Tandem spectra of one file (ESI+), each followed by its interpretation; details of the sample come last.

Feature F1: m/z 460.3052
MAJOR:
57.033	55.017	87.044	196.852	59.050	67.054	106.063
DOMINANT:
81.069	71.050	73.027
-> By mass alone: 87.044 C4H7O2+, 73.027 C3H5O2+, 67.054 C5H7+, 59.050 C3H7O+, 57.033 C3H5O+, 55.017 C3H3O+. Ranked ion formulas (unconfirmed): C27H42NO5+ (64% of fragment height). Eluted at 1.2 min.

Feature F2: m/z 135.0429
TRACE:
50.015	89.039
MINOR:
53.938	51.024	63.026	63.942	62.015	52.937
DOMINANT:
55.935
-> Best ion formula, uncertain: C8H7O2+. Some main peaks are unassigned, so the spectrum may be mixed. Eluted at 0.3 min.

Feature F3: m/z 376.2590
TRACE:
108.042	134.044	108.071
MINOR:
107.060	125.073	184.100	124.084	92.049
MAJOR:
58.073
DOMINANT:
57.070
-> C21H34N3O3+; most likely C21H33N3O3 as [M+H]+. No structure assigned. Confidence 0.78. Eluted at 2.1 min.
Ranked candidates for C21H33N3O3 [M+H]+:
CC(C)(C)C(=O)Nc1cc(NC(=O)C(C)(C)C)cc(NC(=O)C(C)(C)C)c1 0.49
CCC(=O)Nc1cc(NC(=O)CC(C)(C)C)cc(NC(=O)CC(C)(C)C)c1 0.05
CC(C)(C)C(=O)Nc1ccc(NC(=O)C(C)(C)C)c(NC(=O)C(C)(C)C)c1 0.03
CC(C)(C)C(=O)Nc1cccc(NC(=O)C(C)(C)C)c1NC(=O)C(C)(C)C 0.03
N-[3,5-bis(2-methylbutanoylamino)phenyl]-2-methylbutanamide, CCC(C)C(=O)Nc1cc(NC(=O)C(C)CC)cc(NC(=O)C(C)CC)c1 0.03
none of these 0.37
Peak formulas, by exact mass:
107.060 C6H7N2+
92.049 C6H6N+
57.070 C4H9+

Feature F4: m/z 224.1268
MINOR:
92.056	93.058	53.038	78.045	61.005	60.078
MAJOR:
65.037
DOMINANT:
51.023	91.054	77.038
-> Ion formula C12H18NO3+; adduct and structure open. A better scan would help confirm this. Confidence 0.97. Eluted at 0.5 min.
Peak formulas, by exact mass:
91.054 C7H7+ loss of C5H11NO3
77.038 C6H5+ loss of C6H13NO3
65.037 C5H5+ loss of C7H13NO3
53.038 C4H5+ loss of C8H13NO3
51.023 C4H3+ loss of C8H15NO3

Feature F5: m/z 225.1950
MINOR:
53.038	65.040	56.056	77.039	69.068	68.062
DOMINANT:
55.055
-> C13H25N2O+; most likely C13H24N2O as [M+H]+. No structure assigned. Confidence 0.83. Eluted at 2.0 min.
Ranked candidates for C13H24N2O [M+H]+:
Dicyclohexylurea, O=C(NC1CCCCC1)NC1CCCCC1 0.15
none of these 0.85
Peak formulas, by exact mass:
77.039 C6H5+ loss of C7H20N2O
69.068 C5H9+ loss of C8H16N2O
55.055 C4H7+ loss of C9H18N2O
53.038 C4H5+ loss of C9H20N2O

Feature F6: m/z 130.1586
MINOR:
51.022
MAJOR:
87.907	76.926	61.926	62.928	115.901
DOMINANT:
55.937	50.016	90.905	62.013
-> Best ion formula, uncertain: C8H20N+. Some main peaks are unassigned, so the spectrum may be mixed. Eluted at 0.3 min.

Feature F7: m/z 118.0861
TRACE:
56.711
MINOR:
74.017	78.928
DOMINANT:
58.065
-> Ion formula C5H12NO2+; adduct and structure open. Confidence 0.98. Eluted at 2.2 min.
Peak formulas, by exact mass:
58.065 C3H8N+ loss of C2H4O2

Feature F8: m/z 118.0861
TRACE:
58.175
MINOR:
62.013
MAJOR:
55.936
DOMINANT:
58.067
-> Ion formula C5H12NO2+; adduct and structure open. A better scan would help confirm this. Some main peaks are unassigned, so the spectrum may be mixed. Eluted at 1.3 min.

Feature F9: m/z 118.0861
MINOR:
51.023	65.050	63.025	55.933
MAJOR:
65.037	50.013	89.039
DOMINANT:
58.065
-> Best ion formula, uncertain: C5H12NO2+. Confidence 0.56. Eluted at 2.1 min.
Peak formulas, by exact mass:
65.037 C5H5+ loss of 2 H2O + NH3
58.065 C3H8N+ loss of C2H4O2
51.023 C4H3+ loss of CH9NO2

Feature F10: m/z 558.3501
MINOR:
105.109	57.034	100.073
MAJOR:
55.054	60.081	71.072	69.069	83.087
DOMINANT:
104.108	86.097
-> A weak lead: LPC 19:1, C27H54NO7P, [M+Na]+. Confidence 0.70. Eluted at 2.3 min.
Peak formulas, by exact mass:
104.108 C5H14NO+
86.097 C5H12N+
83.087 C6H11+
69.069 C5H9+
60.081 C3H10N+
57.034 C3H5O+
55.054 C4H7+

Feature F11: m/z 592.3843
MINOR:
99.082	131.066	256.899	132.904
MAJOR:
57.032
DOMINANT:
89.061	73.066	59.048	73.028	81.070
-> By mass alone: 99.082 C6H11O+, 89.061 C4H9O2+, 73.028 C3H5O2+, 59.048 C3H7O+, 57.032 C3H5O+. Possible markers: 89.061 (polyethylene glycol unit). Eluted at 1.3 min.

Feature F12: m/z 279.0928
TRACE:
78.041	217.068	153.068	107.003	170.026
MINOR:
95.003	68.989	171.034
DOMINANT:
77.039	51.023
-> Ion formula C18H16OP+; adduct and structure open. Eluted at 1.9 min.

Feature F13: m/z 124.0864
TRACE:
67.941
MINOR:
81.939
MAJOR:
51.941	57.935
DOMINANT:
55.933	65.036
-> Likely inorganic or metal-containing ion. Confidence 0.80. Eluted at 1.2 min.

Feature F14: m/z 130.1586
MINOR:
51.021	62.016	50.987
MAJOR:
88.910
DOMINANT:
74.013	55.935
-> Best ion formula, uncertain: C8H20N+. Some main peaks are unassigned, so the spectrum may be mixed. Eluted at 1.4 min.

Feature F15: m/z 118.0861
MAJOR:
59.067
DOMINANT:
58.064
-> Ion formula C5H12NO2+; adduct and structure open. A better scan would help confirm this. Confidence 0.96. Eluted at 0.7 min.
Peak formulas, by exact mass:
58.064 C3H8N+ loss of C2H4O2

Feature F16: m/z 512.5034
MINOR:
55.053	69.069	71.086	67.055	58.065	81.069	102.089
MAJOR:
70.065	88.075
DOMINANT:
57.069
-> Ranked ion formulas (unconfirmed): C32H66NO3+ (69% of fragment height). If C32H66NO3+: fragments: 88.075 C4H10NO+, 81.069 C6H9+, 71.086 C5H11+, 70.065 C4H8N+, 69.069 C5H9+, 67.055 C5H7+, 58.065 C3H8N+, 57.069 C4H9+, 55.053 C4H7+. Eluted at 2.4 min.

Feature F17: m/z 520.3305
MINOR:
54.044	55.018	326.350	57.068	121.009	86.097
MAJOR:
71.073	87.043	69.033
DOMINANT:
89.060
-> Best ion formula, uncertain: C22H50NO12+. Confidence 0.77. Eluted at 1.1 min.
Peak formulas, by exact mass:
89.060 C4H9O2+
87.043 C4H7O2+
69.033 C4H5O+
55.018 C3H3O+

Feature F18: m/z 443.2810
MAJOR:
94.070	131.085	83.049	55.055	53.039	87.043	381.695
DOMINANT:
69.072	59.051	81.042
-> By mass alone: 87.043 C4H7O2+, 55.055 C4H7+, 53.039 C4H5+. Eluted at 1.2 min.

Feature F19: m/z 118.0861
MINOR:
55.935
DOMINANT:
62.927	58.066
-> Ion formula C5H12NO2+; adduct and structure open. Some main peaks are unassigned, so the spectrum may be mixed. Eluted at 0.2 min.

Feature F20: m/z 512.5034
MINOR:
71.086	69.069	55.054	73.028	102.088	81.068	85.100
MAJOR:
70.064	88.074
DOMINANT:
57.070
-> Ranked ion formulas (unconfirmed): C32H66NO3+ (66% of fragment height). If C32H66NO3+: assigned ions: 88.074 C4H10NO+, 85.100 C6H13+, 73.028 C3H5O2+, 71.086 C5H11+, 70.064 C4H8N+, 69.069 C5H9+, 57.070 C4H9+, 55.054 C4H7+. Eluted at 2.9 min.

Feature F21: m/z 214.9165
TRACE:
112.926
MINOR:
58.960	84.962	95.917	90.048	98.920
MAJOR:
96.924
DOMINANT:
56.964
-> Likely inorganic or metal-containing ion. Confidence 0.80. Eluted at 0.3 min.

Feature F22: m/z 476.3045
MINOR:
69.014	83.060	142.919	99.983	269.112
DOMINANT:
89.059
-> [M+NH4]+ of C20H42O11, probably decaethylene glycol, OCCOCCOCCOCCOCCOCCOCCOCCOCCOCCO. A better scan would help confirm this. Confidence 0.72. Eluted at 1.0 min.
Ranked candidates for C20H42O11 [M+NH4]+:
decaethylene glycol, OCCOCCOCCOCCOCCOCCOCCOCCOCCOCCO 0.72
none of these 0.28
Peak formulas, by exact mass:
89.059 C4H9O2+

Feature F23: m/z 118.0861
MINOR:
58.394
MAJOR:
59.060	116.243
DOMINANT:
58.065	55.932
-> Ion formula C5H12NO2+; adduct and structure open. Some main peaks are unassigned, so the spectrum may be mixed. Eluted at 1.0 min.

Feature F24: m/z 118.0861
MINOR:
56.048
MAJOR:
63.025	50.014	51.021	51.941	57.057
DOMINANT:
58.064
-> Best ion formula, uncertain: C5H12NO2+. Confidence 0.67. Eluted at 1.6 min.
Peak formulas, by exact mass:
58.064 C3H8N+ loss of C2H4O2
56.048 C3H6N+ loss of C2H6O2
51.021 C4H3+ loss of CH9NO2

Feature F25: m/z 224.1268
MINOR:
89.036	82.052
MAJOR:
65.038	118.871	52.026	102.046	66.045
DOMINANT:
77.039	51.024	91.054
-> Ion formula C12H18NO3+; adduct and structure open. A better scan would help confirm this. Confidence 0.98. Eluted at 0.1 min.
Peak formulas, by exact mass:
91.054 C7H7+ loss of C5H11NO3
77.039 C6H5+ loss of C6H13NO3
65.038 C5H5+ loss of C7H13NO3
51.024 C4H3+ loss of C8H15NO3

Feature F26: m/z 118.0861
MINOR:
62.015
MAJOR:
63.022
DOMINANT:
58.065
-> Ion formula C5H12NO2+; adduct and structure open. Confidence 0.96. Eluted at 2.2 min.
Peak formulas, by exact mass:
58.065 C3H8N+ loss of C2H4O2

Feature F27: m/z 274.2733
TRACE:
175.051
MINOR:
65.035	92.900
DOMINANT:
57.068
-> Best ion formula, uncertain: C16H36NO2+. A better scan would help confirm this. Some main peaks are unassigned, so the spectrum may be mixed. Eluted at 1.9 min.

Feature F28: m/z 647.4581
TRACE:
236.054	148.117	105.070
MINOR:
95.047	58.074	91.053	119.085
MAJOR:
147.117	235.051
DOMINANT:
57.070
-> [M+H]+ of C42H63O3P; best candidate, uncertain: Irgafos 168, CC(C)(C)c1ccc(OP(Oc2ccc(C(C)(C)C)cc2C(C)(C)C)Oc2ccc(C(C)(C)C)cc2C(C)(C)C)c(C(C)(C)C)c1. Confidence 0.54. Eluted at 2.8 min.
Ranked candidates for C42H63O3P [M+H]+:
Irgafos 168, CC(C)(C)c1ccc(OP(Oc2ccc(C(C)(C)C)cc2C(C)(C)C)Oc2ccc(C(C)(C)C)cc2C(C)(C)C)c(C(C)(C)C)c1 0.54
none of these 0.46
Peak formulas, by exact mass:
147.117 C11H15+
119.085 C9H11+
91.053 C7H7+
57.070 C4H9+

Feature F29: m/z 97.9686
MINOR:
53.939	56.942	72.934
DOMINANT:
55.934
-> Likely inorganic or metal-containing ion. Confidence 0.80. Eluted at 0.5 min.

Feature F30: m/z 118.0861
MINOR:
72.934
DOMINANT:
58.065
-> Best ion formula, uncertain: C5H12NO2+. Confidence 0.90. Eluted at 0.1 min.
Peak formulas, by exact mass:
58.065 C3H8N+ loss of C2H4O2

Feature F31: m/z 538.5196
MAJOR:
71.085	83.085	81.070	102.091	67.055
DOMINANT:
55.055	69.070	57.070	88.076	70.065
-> Ranked ion formulas (unconfirmed): C34H68NO3+ (89% of fragment height). Top candidate: [M+H]+ of C34H67NO3. If C34H68NO3+: fragments: 102.091 C5H12NO+, 88.076 C4H10NO+, 83.085 C6H11+, 81.070 C6H9+, 71.085 C5H11+, 70.065 C4H8N+, 69.070 C5H9+, 67.055 C5H7+, 57.070 C4H9+, 55.055 C4H7+. Eluted at 3.0 min.

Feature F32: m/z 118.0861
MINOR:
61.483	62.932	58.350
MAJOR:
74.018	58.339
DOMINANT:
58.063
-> Ion formula C5H12NO2+; adduct and structure open. Confidence 0.96. Eluted at 1.3 min.
Peak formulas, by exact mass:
58.063 C3H8N+ loss of C2H4O2

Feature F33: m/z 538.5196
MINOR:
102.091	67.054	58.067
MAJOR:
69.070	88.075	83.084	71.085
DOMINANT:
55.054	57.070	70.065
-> Ranked ion formulas (unconfirmed): C34H68NO3+ (91% of fragment height). Top candidate: [M+H]+ of C34H67NO3. If C34H68NO3+: assigned ions: 102.091 C5H12NO+, 88.075 C4H10NO+, 83.084 C6H11+, 71.085 C5H11+, 70.065 C4H8N+, 69.070 C5H9+, 67.054 C5H7+, 57.070 C4H9+, 55.054 C4H7+. Eluted at 2.6 min.

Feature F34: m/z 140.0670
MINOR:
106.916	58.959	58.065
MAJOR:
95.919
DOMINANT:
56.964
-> Best ion formula, uncertain: C5H11NNaO2+. This ion alone may not settle the call. Some main peaks are unassigned, so the spectrum may be mixed. Eluted at 0.3 min.

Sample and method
Species: Antarctic bacteria
Instrument: Agilent QTOF
Preparation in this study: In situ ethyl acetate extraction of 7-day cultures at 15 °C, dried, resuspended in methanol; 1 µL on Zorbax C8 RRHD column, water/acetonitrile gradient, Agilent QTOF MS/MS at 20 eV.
Medium: ISP4
Study: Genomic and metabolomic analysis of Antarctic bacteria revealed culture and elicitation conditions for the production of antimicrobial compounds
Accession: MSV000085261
